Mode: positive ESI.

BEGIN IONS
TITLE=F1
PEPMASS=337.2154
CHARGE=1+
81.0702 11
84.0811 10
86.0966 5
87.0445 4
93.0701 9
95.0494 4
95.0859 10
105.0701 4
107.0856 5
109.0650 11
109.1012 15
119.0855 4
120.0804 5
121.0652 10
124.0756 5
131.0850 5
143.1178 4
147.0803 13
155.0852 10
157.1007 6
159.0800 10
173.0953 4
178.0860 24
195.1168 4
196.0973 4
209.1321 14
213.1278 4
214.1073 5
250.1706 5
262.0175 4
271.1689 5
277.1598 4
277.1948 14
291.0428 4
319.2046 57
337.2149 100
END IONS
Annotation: Precursor loses H2O to 319.2046, C2H4O2 to 277.1948. By mass alone: 159.0800 C11H11O+, 157.1007 C12H13+, 155.0852 C12H11+, 143.1178 C7H15N2O+, 124.0756 C7H10NO+, 121.0652 C8H9O+, 120.0804 C8H10N+, 119.0855 C9H11+, 109.1012 C8H13+, 109.0650 C7H9O+, 107.0856 C8H11+, 105.0701 C8H9+, 95.0859 C7H11+, 95.0494 C6H7O+, 93.0701 C7H9+, 87.0445 C4H7O2+, 86.0966 C5H12N+, 84.0811 C5H10N+, 81.0702 C6H9+. Commonly read as 84.0811 (lysine or pipecolate immonium), though other structures fit. tR 8.7 min.

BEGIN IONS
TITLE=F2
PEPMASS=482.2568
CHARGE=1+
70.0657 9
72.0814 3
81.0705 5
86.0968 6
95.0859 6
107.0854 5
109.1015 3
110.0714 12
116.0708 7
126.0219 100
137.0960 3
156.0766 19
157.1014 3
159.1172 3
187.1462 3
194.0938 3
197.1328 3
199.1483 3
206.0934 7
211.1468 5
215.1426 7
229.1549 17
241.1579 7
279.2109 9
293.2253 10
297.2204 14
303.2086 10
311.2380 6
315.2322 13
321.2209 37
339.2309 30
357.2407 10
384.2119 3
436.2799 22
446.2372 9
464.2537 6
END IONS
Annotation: Ion C25H40NO6S+, likely [M+H]+ of C25H39NO6S; structure open. Likely class: Steroids and steroid derivatives. tR 8.7 min.
Possible structures for C25H39NO6S [M+H]+ (probability): CC(CC(=O)NCCS(=O)(=O)O)C1CCC2C3C(=O)CC4CC(=O)CCC4(C)C3CCC12C (in silico): 18% | CC12CCC3C(C(=O)CC4CC(=O)CCC43C)C1CCC2CCCC(=O)NCCS(=O)(=O)O: 6% | not listed: 76%
Peak formulas, by exact mass: 446.2372 C25H36NO4S+ loss of 2 H2O | 339.2309 C23H31O2+ | 321.2209 C23H29O+ | 315.2322 C21H31O2+ | 297.2204 C21H29O+ | 279.2109 C21H27+ | 241.1579 C17H21O+ | 215.1426 C15H19O+ | 126.0219 C2H8NO3S+ | 116.0708 C5H10NO2+ | 107.0854 C8H11+ | 95.0859 C7H11+ | 86.0968 C5H12N+ | 81.0705 C6H9+ | 70.0657 C4H8N+

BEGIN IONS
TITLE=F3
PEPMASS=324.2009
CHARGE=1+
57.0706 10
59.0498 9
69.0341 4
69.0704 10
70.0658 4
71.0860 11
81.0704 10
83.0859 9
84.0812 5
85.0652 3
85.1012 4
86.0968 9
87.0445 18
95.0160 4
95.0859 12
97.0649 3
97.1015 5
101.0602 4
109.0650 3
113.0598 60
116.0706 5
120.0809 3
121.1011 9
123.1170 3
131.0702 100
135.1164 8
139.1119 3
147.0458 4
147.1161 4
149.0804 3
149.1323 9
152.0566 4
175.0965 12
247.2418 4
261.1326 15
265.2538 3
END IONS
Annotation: Ion formula probably C14H30NO7+. tR 8.7 min.
Peak formulas, by exact mass: 261.1326 C12H21O6+ loss of C2H9NO | 175.0965 C8H15O4+ | 149.1323 C11H17+ | 135.1164 C10H15+ | 131.0702 C6H11O3+ | 121.1011 C9H13+ | 113.0598 C6H9O2+ | 101.0602 C5H9O2+ | 97.1015 C7H13+ | 95.0859 C7H11+ | 87.0445 C4H7O2+ | 83.0859 C6H11+ | 81.0704 C6H9+ | 71.0860 C5H11+ | 69.0704 C5H9+ | 69.0341 C4H5O+ | 59.0498 C3H7O+ | 57.0706 C4H9+

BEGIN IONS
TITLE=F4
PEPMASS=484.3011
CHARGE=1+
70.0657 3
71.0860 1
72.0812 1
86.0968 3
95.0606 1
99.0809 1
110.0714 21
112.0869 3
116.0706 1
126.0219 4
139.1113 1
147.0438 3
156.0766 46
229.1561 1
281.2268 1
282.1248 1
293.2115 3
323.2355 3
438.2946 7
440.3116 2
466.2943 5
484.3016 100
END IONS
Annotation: By mass alone: 156.0766 C6H10N3O2+, 112.0869 C5H10N3+, 110.0714 C5H8N3+, 86.0968 C5H12N+. Commonly read as 110.0714 (histidine immonium), though other structures fit. Candidate ion formulas, none certain: C24H42N3O7+, score 0.26. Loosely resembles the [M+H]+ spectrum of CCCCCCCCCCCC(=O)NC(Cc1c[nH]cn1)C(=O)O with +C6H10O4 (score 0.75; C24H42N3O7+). tR 8.8 min.

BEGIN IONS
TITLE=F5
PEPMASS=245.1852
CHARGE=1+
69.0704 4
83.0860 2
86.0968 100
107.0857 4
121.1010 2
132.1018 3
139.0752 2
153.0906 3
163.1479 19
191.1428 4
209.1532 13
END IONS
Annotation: [M+H]+ of C12H24N2O3; a weak lead is Leucylleucine, CC(C)CC(N)C(=O)NC(CC(C)C)C(=O)O or something close to it. Likely class: Carboxylic acids and derivatives. tR 8.8 min.
Possible structures for C12H24N2O3 [M+H]+ (probability): Leucylleucine, CC(C)CC(N)C(=O)NC(CC(C)C)C(=O)O: 7% | H-Leu-Ile-OH, CCC(C)C(NC(=O)C(N)CC(C)C)C(=O)O: 5% | Isoleucylisoleucine, CCC(C)C(N)C(=O)NC(C(=O)O)C(C)CC: 4% | not listed: 84%
Peak formulas, by exact mass: 107.0857 C8H11+ | 86.0968 C5H12N+

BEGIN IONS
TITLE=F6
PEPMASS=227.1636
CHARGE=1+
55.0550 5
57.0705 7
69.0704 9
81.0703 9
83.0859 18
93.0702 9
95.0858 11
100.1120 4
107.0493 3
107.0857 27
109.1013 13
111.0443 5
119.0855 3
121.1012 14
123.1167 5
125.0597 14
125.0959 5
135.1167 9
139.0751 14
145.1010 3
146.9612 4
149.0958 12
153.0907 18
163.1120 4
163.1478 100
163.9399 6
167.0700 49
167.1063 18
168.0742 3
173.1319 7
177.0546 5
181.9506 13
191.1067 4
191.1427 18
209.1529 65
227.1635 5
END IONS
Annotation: Ion C13H23O3+, likely [M+H]+ of C13H22O3; structure open. tR 8.8 min.
Peak formulas, by exact mass: 227.1635 precursor | 209.1529 C13H21O2+ loss of H2O | 191.1427 C13H19O+ loss of 2 H2O | 173.1319 C13H17+ loss of 3 H2O | 167.1063 C10H15O2+ loss of C3H8O | 163.1478 C12H19+ loss of CH2O2 + H2O | 153.0907 C9H13O2+ loss of C4H10O | 149.0958 C10H13O+ loss of C3H10O2 | 139.0751 C8H11O2+ loss of C5H12O | 135.1167 C10H15+ loss of C3H8O3 | 125.0959 C8H13O+ | 125.0597 C7H9O2+ | 123.1167 C9H15+ | 121.1012 C9H13+ | 111.0443 C6H7O2+ | 109.1013 C8H13+ | 107.0857 C8H11+ | 95.0858 C7H11+ | 93.0702 C7H9+ | 83.0859 C6H11+ | 81.0703 C6H9+ | 69.0704 C5H9+ | 57.0705 C4H9+ | 55.0550 C4H7+

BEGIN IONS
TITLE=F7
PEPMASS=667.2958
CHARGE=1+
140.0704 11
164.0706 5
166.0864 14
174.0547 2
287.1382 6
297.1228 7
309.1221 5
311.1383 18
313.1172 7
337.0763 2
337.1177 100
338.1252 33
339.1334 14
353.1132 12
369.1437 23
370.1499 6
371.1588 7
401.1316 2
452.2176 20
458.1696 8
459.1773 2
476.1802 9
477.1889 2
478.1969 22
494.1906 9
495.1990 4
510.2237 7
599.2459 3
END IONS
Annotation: Ion formula probably C34H43N4O10+. tR 8.8 min.
Peak formulas, by exact mass: 510.2237 C27H32N3O7+ | 478.1969 C26H28N3O6+ | 476.1802 C26H26N3O6+ | 452.2176 C25H30N3O5+ | 369.1437 C20H21N2O5+ | 353.1132 C19H17N2O5+ | 339.1334 C19H19N2O4+ | 338.1252 C19H18N2O4+• | 337.1177 C19H17N2O4+ | 313.1172 C17H17N2O4+ | 311.1383 C18H19N2O3+ | 297.1228 C17H17N2O3+ | 287.1382 C16H19N2O3+ | 166.0864 C9H12NO2+ | 164.0706 C9H10NO2+ | 140.0704 C7H10NO2+

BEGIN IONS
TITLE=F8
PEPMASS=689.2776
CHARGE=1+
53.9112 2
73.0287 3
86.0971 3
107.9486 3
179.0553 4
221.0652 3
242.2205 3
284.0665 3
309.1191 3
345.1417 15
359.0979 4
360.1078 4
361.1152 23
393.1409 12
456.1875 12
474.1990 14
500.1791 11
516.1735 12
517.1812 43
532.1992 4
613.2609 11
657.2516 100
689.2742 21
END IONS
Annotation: Ion formula probably C34H42N4NaO10+. tR 8.8 min.
Peak formulas, by exact mass: 689.2742 precursor | 657.2516 C33H38N4NaO9+ loss of CH4O | 517.1812 C25H29N2O10+ | 516.1735 C26H27N3NaO7+ | 500.1791 C26H27N3NaO6+ | 474.1990 C25H29N3NaO5+ | 456.1875 C21H30NO10+ | 345.1417 C16H22N2NaO5+

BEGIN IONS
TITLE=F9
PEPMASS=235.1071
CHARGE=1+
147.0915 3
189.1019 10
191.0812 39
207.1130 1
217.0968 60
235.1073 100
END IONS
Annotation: [M+H]+ of C12H14N2O3; best candidate, uncertain: 4-(2-hydroxyethyl)-6,7-dimethyl-1H-quinoxaline-2,3-dione, Cc1cc2[nH]c(=O)c(=O)n(CCO)c2cc1C. tR 8.8 min.
Possible structures for C12H14N2O3 [M+H]+ (probability): 4-(2-hydroxyethyl)-6,7-dimethyl-1H-quinoxaline-2,3-dione, Cc1cc2[nH]c(=O)c(=O)n(CCO)c2cc1C: 56% | not listed: 44%
Peak formulas, by exact mass: 235.1073 precursor | 217.0968 C12H13N2O2+ loss of H2O | 191.0812 C10H11N2O2+ loss of C2H4O | 189.1019 C11H13N2O+ loss of CH2O2 | 147.0915 C9H11N2+ loss of C3H4O3

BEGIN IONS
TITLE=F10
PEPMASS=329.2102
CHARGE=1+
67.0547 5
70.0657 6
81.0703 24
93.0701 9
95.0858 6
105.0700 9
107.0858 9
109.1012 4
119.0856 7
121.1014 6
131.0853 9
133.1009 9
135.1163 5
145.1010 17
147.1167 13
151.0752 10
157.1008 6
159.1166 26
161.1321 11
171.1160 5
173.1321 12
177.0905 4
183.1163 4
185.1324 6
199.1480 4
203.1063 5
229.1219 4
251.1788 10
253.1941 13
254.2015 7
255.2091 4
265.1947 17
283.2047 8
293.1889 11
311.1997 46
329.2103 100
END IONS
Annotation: Precursor loses H2O to 311.1997, 2 H2O to 293.1889, CH2O2 to 283.2047, CH2O2 + H2O to 265.1947. By mass alone: 173.1321 C13H17+, 161.1321 C12H17+, 159.1166 C12H15+, 157.1008 C12H13+, 147.1167 C11H15+, 145.1010 C11H13+, 135.1163 C10H15+, 133.1009 C10H13+, 131.0853 C10H11+, 121.1014 C9H13+, 119.0856 C9H11+, 109.1012 C8H13+, 107.0858 C8H11+, 105.0700 C8H9+, 95.0858 C7H11+, 93.0701 C7H9+, 81.0703 C6H9+, 67.0547 C5H7+. tR 8.8 min.

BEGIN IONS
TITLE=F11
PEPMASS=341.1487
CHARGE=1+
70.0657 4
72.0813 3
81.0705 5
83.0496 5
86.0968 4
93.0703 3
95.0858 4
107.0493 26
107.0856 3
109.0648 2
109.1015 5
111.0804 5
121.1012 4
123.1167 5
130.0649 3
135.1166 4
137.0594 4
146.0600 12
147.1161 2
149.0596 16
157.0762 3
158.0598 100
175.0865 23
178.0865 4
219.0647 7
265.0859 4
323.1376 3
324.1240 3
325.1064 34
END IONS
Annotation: Ion C19H21N2O4+, likely [M+H]+ of C19H20N2O4; structure open. tR 8.8 min.
Possible structures for C19H20N2O4 [M+H]+ (probability): O=C(CCc1ccc(O)cc1)NCCC1(O)C(=O)Nc2ccccc21 (in silico): 14% | not listed: 86%
Peak formulas, by exact mass: 265.0859 C17H13O3+ loss of C2H8N2O | 219.0647 C12H11O4+ | 178.0865 C10H12NO2+ | 175.0865 C10H11N2O+ | 158.0598 C10H8NO+ | 149.0596 C9H9O2+ | 146.0600 C9H8NO+ | 137.0594 C8H9O2+ | 123.1167 C9H15+ | 111.0804 C7H11O+ | 109.1015 C8H13+ | 107.0493 C7H7O+ | 95.0858 C7H11+ | 86.0968 C5H12N+ | 83.0496 C5H7O+ | 81.0705 C6H9+

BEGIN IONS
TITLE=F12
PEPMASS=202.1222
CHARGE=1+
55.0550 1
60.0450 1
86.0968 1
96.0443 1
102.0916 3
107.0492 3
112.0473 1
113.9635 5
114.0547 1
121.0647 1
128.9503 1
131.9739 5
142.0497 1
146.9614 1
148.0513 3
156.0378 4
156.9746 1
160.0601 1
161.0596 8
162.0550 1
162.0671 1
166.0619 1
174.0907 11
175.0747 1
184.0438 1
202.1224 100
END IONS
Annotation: Ion formula probably C13H16NO+. tR 8.8 min.

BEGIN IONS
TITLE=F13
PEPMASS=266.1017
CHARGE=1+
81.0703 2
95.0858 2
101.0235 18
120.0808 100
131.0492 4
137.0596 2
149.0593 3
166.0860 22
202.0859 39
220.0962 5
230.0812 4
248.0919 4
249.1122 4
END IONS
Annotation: Likely N-succinyl-phenylalanine, O=C(O)CCC(=O)NC(Cc1ccccc1)C(=O)O (C13H15NO5, [M+H]+). tR 8.9 min.
Possible structures for C13H15NO5 [M+H]+ (probability): N-succinyl-phenylalanine, O=C(O)CCC(=O)NC(Cc1ccccc1)C(=O)O: 74% | not listed: 26%
Peak formulas, by exact mass: 220.0962 C12H14NO3+ loss of CH2O2 | 202.0859 C12H12NO2+ loss of CH2O2 + H2O | 166.0860 C9H12NO2+ | 131.0492 C9H7O+ | 120.0808 C8H10N+ phenylalanine immonium | 101.0235 C4H5O3+

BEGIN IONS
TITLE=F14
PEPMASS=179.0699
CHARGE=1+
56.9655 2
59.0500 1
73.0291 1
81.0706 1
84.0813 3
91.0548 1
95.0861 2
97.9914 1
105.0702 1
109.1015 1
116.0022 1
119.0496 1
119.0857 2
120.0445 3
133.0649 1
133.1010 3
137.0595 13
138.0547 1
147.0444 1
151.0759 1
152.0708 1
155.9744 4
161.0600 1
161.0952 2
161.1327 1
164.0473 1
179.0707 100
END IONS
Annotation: Precursor loses H2O to 161.0600, CH4O to 147.0444, C2H2O to 137.0595. By mass alone: 138.0547 C7H8NO2+, 119.0857 C9H11+. tR 8.9 min.

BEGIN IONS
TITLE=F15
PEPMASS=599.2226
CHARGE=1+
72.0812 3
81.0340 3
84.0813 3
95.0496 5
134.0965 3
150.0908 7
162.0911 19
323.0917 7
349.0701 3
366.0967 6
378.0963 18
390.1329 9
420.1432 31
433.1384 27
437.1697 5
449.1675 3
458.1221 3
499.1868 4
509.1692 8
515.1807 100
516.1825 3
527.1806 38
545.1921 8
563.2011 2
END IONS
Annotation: Candidate ion formulas, none certain: C30H35N2O11+, score 0.20; C31H39N2O6S2+, score 0.08. tR 8.9 min.

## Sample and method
Organism: Mus musculus
Treatment: high-fat diet
Dataset: The effect of Hyperoside in High-fat Fed mus on Metabolism
Tags: hyperin, intestinal flora, transcriptomics, metabolomics
